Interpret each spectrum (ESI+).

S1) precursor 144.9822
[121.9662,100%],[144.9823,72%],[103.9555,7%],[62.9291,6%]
Reads as inorganic or metal-containing ion. Confidence 0.80.

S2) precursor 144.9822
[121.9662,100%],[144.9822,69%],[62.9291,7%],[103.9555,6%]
Reads as inorganic or metal-containing ion. Confidence 0.80.

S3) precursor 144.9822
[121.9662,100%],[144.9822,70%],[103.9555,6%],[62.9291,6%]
Reads as inorganic or metal-containing ion. Confidence 0.80.

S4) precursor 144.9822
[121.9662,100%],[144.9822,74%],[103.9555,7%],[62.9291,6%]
Reads as inorganic or metal-containing ion. Confidence 0.80.

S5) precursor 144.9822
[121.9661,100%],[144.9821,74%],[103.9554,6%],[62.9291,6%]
Reads as inorganic or metal-containing ion. Confidence 0.80.

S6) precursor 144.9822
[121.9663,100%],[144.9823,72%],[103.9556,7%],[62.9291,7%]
Reads as inorganic or metal-containing ion. Confidence 0.80.

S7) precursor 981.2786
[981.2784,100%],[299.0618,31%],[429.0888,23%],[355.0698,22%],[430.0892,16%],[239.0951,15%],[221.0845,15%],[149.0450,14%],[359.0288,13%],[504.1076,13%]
Reads as siloxane background ion. Confidence 0.95.

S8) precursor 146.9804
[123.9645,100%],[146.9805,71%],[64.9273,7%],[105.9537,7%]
Likely magnesium adduct ion: MgC2H4N2O2Cl+. Confidence 0.69.

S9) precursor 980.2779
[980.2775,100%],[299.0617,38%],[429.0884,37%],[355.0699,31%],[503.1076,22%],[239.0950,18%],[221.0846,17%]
Reads as siloxane background ion. Confidence 0.95.

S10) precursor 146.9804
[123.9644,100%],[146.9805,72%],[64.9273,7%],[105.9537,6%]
Likely magnesium adduct ion: MgC2H4N2O2Cl+. Confidence 0.69.

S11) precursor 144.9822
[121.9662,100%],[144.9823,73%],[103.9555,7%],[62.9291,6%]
Reads as inorganic or metal-containing ion. Confidence 0.80.

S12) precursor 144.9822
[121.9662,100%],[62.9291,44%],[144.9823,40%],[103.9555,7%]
Reads as inorganic or metal-containing ion. A better scan would help confirm this. Confidence 0.78.

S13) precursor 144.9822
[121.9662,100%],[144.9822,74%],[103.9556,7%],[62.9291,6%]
Reads as inorganic or metal-containing ion. Confidence 0.80.

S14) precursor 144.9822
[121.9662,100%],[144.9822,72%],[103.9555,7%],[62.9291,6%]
Reads as inorganic or metal-containing ion. Confidence 0.80.

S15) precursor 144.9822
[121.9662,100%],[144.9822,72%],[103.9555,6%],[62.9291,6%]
Reads as inorganic or metal-containing ion. Confidence 0.80.

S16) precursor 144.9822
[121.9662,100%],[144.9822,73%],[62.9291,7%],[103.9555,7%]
Reads as inorganic or metal-containing ion. Confidence 0.80.

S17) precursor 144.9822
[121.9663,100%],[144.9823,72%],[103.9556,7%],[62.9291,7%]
Reads as inorganic or metal-containing ion. Confidence 0.80.

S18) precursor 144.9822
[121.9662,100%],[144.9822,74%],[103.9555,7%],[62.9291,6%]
Reads as inorganic or metal-containing ion. Confidence 0.80.

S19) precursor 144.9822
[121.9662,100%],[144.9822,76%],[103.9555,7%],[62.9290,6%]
Reads as inorganic or metal-containing ion. Confidence 0.80.
